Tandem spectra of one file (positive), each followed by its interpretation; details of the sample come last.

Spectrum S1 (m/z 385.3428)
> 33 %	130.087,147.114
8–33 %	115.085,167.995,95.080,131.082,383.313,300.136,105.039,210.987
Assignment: Best ion formula, uncertain: C22H45N2O3+. A better scan would help confirm this. Some main peaks are unassigned, so the spectrum may be mixed. RT 5.9 min.

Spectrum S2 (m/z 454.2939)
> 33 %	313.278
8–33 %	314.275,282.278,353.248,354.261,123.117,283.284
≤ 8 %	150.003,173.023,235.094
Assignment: Best ion formula, uncertain: C21H45NO7P+. Some main peaks are unassigned, so the spectrum may be mixed. RT 5.9 min.

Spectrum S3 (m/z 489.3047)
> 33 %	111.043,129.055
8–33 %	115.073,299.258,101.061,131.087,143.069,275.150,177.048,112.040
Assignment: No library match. Formula: undetermined. Low-mass fragments fit 112.040 C5H6NO2+, 101.061 C5H9O2+. RT 5.8 min.

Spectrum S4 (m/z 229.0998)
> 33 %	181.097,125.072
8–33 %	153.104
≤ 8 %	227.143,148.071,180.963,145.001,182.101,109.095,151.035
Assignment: Best ion formula, uncertain: C10H17N2O2S+. This spectrum alone may not be enough to confirm it. Confidence 0.74. RT 2.2 min.
Possible structures for C10H16N2O2S [M+H]+ (probability): cyclo(methionylpropyl), CSCCC1NC(=O)C2CCCN2C1=O (22%) | none of these (78%)
Fragment ions: 181.097 C9H13N2O2+

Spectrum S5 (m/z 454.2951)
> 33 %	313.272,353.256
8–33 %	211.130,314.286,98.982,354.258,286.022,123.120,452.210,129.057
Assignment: A weak lead: LPE 16:0, C21H44NO7P, [M+H]+. A better scan would help confirm this. Confidence 0.68. RT 5.9 min.
Fragment ions: 313.272 C19H37O3+

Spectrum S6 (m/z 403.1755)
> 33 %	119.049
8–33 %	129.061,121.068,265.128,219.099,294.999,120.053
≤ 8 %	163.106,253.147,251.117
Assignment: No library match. Ranked ion formulas (unconfirmed): C23H23N4O3+, score 0.09. Low-mass fragments fit 163.106 C6H15N2O3+. RT 4.9 min.

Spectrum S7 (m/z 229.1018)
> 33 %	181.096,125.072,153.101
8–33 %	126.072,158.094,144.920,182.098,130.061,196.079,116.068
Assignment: Tentatively cyclo(methionylpropyl), CSCCC1NC(=O)C2CCCN2C1=O or a related isomer (C10H16N2O2S, [M+H]+). A better scan would help confirm this. Confidence 0.54. RT 1.9 min.
Possible structures for C10H16N2O2S [M+H]+ (probability): cyclo(methionylpropyl), CSCCC1NC(=O)C2CCCN2C1=O (54%) | none of these (46%)
Fragment ions: 181.096 C9H13N2O2+ | 125.072 C6H9N2O+

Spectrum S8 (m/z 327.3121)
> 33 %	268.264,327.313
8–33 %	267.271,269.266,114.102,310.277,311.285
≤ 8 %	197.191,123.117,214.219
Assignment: Ion C18H39N4O+, likely [M+H]+ of C18H38N4O; structure open. A better scan would help confirm this. Confidence 0.92. RT 5.2 min.
Possible structures for C18H38N4O [M+H]+ (probability): N-[4-(diaminomethylideneamino)butyl]tridecanamide, CCCCCCCCCCCCC(=O)NCCCCNC(=N)N (in silico) (12%) | none of these (88%)
Fragment ions: 327.313 C18H39N4O+ precursor | 268.264 C17H34NO+ | 197.191 C13H25O+ | 123.117 C9H15+ | 114.102 C5H12N3+

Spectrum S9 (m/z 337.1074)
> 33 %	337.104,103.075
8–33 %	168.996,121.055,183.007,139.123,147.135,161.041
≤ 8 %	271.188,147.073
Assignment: Best ion formula, uncertain: C18H18NaO5+. A better scan would help confirm this. RT 5.6 min.

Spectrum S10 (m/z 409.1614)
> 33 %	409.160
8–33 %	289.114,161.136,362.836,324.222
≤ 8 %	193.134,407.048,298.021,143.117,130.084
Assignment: Best ion formula, uncertain: C22H26NaO6+. A better scan would help confirm this. RT 4.9 min.

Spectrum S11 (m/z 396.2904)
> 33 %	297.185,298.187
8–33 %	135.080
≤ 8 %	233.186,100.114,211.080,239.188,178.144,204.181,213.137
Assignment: Best ion formula, uncertain: C26H38NO2+. Confidence 0.83. RT 4.9 min.
Fragment ions: 297.185 C20H25O2+ | 135.080 C9H11O+

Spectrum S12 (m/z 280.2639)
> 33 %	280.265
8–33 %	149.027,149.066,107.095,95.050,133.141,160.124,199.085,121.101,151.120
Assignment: Best ion formula, uncertain: C18H34NO+. A better scan would help confirm this. RT 4.1 min.

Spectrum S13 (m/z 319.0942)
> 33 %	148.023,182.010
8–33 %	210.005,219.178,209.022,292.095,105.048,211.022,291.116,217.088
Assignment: Best ion formula, uncertain: C18H16NaO4+. Another ion of the same compound would help confirm this. Some main peaks are unassigned, so the spectrum may be mixed. RT 5.2 min.

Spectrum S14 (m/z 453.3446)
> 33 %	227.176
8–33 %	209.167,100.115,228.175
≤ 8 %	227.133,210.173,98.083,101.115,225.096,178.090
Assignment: Best ion formula, uncertain: C24H45N4O4+. A better scan would help confirm this. Confidence 0.73. RT 1.3 min.
Fragment ions: 228.175 C16H22N+ | 227.176 C12H23N2O2+

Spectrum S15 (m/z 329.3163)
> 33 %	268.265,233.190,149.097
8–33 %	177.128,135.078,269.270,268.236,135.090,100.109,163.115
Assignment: Ion formula C19H41N2O2+; adduct and structure open. A better scan would help confirm this. RT 5.5 min.

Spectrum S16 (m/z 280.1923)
> 33 %	224.129,280.196
8–33 %	195.094,225.130,150.089
≤ 8 %	152.109,194.089,110.097,196.084,151.097
Assignment: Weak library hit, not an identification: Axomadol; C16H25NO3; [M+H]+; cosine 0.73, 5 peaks. Ranked ion formulas (unconfirmed): C16H26NO3+, score 0.17. Precursor loses C4H8 to 224.129. Low-mass fragments fit 110.097 C7H12N+. RT 6.0 min.

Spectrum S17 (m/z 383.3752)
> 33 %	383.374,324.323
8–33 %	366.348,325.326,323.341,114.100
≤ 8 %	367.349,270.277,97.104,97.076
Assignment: Ion C22H47N4O+, likely [M+H]+ of C22H46N4O; structure open. A better scan would help confirm this. Confidence 0.93. RT 6.3 min.
Possible structures for C22H46N4O [M+H]+ (probability): CCCCCCCCCCCCCCCCC(=O)NCCCCNC(=N)N (in silico) (14%) | none of these (86%)
Fragment ions: 383.374 C22H47N4O+ precursor | 366.348 C22H44N3O+ | 324.323 C21H42NO+ | 323.341 C21H43N2+

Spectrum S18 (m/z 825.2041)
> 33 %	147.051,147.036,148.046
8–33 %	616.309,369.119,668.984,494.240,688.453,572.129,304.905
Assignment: Best ion formula, uncertain: C43H37O17+. Another ion of the same compound would help confirm this. Some main peaks are unassigned, so the spectrum may be mixed. RT 5.3 min.

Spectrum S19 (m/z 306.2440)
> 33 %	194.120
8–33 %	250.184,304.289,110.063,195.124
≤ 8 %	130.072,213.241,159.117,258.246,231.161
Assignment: Best ion formula, uncertain: C19H32NO2+. A better scan would help confirm this. Some main peaks are unassigned, so the spectrum may be mixed. RT 6.1 min.

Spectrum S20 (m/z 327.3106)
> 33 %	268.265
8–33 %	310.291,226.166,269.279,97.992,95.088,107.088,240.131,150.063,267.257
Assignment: Ion C18H39N4O+, likely [M+H]+ of C18H38N4O; structure open. A better scan would help confirm this. Confidence 0.92. RT 5.2 min.
Possible structures for C18H38N4O [M+H]+ (probability): N-[4-(diaminomethylideneamino)butyl]tridecanamide, CCCCCCCCCCCCC(=O)NCCCCNC(=N)N (in silico) (12%) | none of these (88%)
Fragment ions: 268.265 C17H34NO+

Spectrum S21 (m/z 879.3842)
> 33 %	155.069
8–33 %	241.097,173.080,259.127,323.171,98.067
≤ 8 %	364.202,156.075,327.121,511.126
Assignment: [M+H]+ of C40H62O21; best candidate, uncertain: CC(O)CC(=O)OC(C)CC(=O)OC(C)CC(=O)OC(C)CC(=O)OC(C)CC(=O)OC(C)CC(=O)OC(C)CC(=O)OC(C)CC(=O)OC(C)CC(=O)OC(C)CC(=O)O. Class: Carboxylic acids and derivatives. A better scan would help confirm this. Confidence 0.58. RT 5.7 min.
Possible structures for C40H62O21 [M+H]+ (probability): CC(O)CC(=O)OC(C)CC(=O)OC(C)CC(=O)OC(C)CC(=O)OC(C)CC(=O)OC(C)CC(=O)OC(C)CC(=O)OC(C)CC(=O)OC(C)CC(=O)OC(C)CC(=O)O (58%) | none of these (42%)
Fragment ions: 511.126 C19H27O16+ | 327.121 C19H19O5+ | 323.171 C14H27O8+ | 173.080 C8H13O4+ | 155.069 C8H11O3+

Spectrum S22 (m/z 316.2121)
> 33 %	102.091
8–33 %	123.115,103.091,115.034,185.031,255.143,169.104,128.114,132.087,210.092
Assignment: Best ion formula, uncertain: C16H30NO5+. A better scan would help confirm this. RT 2.3 min.

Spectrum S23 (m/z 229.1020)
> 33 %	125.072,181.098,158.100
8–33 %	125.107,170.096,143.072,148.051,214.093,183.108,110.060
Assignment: Ion C10H17N2O2S+, likely [M+H]+ of C10H16N2O2S; structure open. A better scan would help confirm this. Confidence 0.77. RT 1.9 min.
Possible structures for C10H16N2O2S [M+H]+ (probability): cyclo(methionylpropyl), CSCCC1NC(=O)C2CCCN2C1=O (30%) | none of these (70%)
Fragment ions: 181.098 C9H13N2O2+ | 158.100 C8H16NS+ | 125.107 C7H13N2+ | 125.072 C6H9N2O+ | 110.060 C6H8NO+

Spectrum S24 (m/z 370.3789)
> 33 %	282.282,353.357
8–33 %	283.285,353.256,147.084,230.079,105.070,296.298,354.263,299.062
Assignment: Best ion formula, uncertain: C22H48N3O+. RT 5.1 min.

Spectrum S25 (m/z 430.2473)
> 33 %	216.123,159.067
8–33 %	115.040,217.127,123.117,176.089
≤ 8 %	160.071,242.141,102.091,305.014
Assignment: [M+H]+ of C21H35NO8, probably COC(=O)CCC(=O)OCCN1C(C)(C)CC(OC(=O)CCC(=O)OC)CC1(C)C. Confidence 0.76. RT 3.2 min.
Possible structures for C21H35NO8 [M+H]+ (probability): COC(=O)CCC(=O)OCCN1C(C)(C)CC(OC(=O)CCC(=O)OC)CC1(C)C (76%) | none of these (24%)
Fragment ions: 216.123 C10H18NO4+ | 123.117 C9H15+ | 115.040 C5H7O3+ (*C(=O)CCC(=O)OC) | 102.091 C5H12NO+

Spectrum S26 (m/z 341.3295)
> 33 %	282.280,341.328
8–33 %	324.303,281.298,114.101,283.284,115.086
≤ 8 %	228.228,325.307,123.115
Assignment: Tentatively N-[4-(diaminomethylideneamino)butyl]tetradecanamide, CCCCCCCCCCCCCC(=O)NCCCCN=C(N)N or a related isomer (C19H40N4O, [M+H]+). A better scan would help confirm this. Confidence 0.67. RT 5.5 min.
Possible structures for C19H40N4O [M+H]+ (probability): N-[4-(diaminomethylideneamino)butyl]tetradecanamide, CCCCCCCCCCCCCC(=O)NCCCCN=C(N)N (35%) | 5-(diaminomethylideneamino)-N-tridecylpentanamide, CCCCCCCCCCCCCNC(=O)CCCCN=C(N)N (3%) | none of these (62%)
Fragment ions: 341.328 C19H41N4O+ precursor | 324.303 C19H38N3O+ | 282.280 C18H36NO+ | 115.086 C5H11N2O+

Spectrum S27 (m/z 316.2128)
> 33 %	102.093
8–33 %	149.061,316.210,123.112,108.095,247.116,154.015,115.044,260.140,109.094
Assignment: Best ion formula, uncertain: C16H30NO5+. A better scan would help confirm this. RT 2.2 min.

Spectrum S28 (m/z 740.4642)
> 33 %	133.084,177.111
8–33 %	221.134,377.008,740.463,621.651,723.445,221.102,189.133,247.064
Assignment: Best ion formula, uncertain: C32H70NO17+. RT 3.4 min.

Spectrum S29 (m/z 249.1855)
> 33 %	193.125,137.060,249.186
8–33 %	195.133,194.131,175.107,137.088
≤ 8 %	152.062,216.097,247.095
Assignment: Best ion formula, uncertain: C16H25O2+. A better scan would help confirm this. Some main peaks are unassigned, so the spectrum may be mixed. RT 6.1 min.

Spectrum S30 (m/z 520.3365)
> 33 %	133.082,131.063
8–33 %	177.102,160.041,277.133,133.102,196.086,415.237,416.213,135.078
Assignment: Best ion formula, uncertain: C22H50NO12+. A better scan would help confirm this. Some main peaks are unassigned, so the spectrum may be mixed. RT 3.1 min.

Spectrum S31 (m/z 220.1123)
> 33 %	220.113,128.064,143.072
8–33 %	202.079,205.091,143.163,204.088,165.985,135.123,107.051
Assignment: Ion C16H14N+, likely [M+H]+ of C16H13N; structure open. Some main peaks are unassigned, so the spectrum may be mixed. RT 6.2 min.

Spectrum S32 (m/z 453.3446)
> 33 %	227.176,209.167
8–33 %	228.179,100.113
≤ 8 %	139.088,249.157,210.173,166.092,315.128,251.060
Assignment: Best ion formula, uncertain: C24H45N4O4+. Confidence 0.74. RT 1.3 min.
Fragment ions: 227.176 C12H23N2O2+ | 100.113 C6H14N+

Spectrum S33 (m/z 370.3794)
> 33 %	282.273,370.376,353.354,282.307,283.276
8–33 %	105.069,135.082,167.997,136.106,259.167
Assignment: Best ion formula, uncertain: C22H48N3O+. Some main peaks are unassigned, so the spectrum may be mixed. RT 5.1 min.

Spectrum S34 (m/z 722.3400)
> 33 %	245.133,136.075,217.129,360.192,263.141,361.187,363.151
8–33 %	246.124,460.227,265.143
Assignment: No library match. Ranked ion formulas (unconfirmed): C33H58NO12P2+, score 0.15. RT 3.9 min.

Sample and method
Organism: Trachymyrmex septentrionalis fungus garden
Mass spectrometer: maXis
Extract: dichloromethane-methanol 2:1
Method: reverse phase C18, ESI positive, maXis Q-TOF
Material: fungus garden
Latitude and longitude as deposited: 33.01 N, 81.90 W
Study: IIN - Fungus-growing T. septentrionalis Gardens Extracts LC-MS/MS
